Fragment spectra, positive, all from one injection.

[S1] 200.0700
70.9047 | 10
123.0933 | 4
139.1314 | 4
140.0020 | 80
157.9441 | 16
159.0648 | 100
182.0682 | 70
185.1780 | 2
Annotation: Best ion formula, uncertain: C12H10NO2+. Some main peaks are unassigned, so the spectrum may be mixed. RT = 1.3 min

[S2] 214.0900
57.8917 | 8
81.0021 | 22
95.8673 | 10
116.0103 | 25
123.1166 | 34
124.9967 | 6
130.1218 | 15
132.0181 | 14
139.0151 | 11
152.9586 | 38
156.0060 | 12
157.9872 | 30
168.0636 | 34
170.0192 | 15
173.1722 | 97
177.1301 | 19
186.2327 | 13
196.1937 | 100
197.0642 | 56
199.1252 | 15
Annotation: Losses from the precursor: NH3 to 197.0642. Small ions: 123.1166 C9H15+. RT = 6.6 min

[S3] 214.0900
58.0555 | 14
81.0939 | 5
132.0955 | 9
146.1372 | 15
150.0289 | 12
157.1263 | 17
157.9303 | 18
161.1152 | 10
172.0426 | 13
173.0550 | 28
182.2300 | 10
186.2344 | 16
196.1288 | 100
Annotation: Losses from the precursor: C3H6 to 172.0426. RT = 8.5 min

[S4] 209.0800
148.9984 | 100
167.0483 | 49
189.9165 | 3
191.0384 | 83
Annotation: Likely siloxane background ion. A better scan would help confirm this. Estimated probability 0.93. RT = 17.2 min

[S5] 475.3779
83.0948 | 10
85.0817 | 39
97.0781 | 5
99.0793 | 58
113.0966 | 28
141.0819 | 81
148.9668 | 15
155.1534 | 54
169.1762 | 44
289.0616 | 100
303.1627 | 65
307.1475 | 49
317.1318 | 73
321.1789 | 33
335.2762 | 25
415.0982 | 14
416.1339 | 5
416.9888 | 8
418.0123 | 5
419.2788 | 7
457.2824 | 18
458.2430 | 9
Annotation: Small ions: 155.1534 C9H19N2+, 113.0966 C7H13O+. RT = 17.3 min

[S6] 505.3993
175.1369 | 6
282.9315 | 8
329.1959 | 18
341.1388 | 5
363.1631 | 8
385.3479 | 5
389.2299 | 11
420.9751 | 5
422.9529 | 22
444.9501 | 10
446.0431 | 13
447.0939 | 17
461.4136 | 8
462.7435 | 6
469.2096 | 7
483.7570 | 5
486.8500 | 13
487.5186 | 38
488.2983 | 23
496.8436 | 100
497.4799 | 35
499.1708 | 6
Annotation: Likely siloxane background ion. A better scan would help confirm this. Estimated probability 0.90. RT = 18.4 min

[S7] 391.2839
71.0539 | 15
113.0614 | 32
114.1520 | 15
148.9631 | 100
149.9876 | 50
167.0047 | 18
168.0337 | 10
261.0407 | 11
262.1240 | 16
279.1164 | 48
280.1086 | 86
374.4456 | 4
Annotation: Best ion formula, uncertain: C24H39O4+. A better scan would help confirm this. Some main peaks are unassigned, so the spectrum may be mixed. RT = 18.4 min

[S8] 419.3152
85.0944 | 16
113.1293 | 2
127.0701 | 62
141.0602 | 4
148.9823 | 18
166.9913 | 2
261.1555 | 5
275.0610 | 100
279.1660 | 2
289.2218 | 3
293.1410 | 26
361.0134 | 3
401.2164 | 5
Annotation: Composition C26H43O4+; not identified further. A better scan would help confirm this. Some main peaks are unassigned, so the spectrum may be mixed. RT = 18.5 min

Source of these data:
Acquired on: LTQ Velos ETD
Method: LC-MS/MS lipidomics, positive mode
Run type: blank
Study: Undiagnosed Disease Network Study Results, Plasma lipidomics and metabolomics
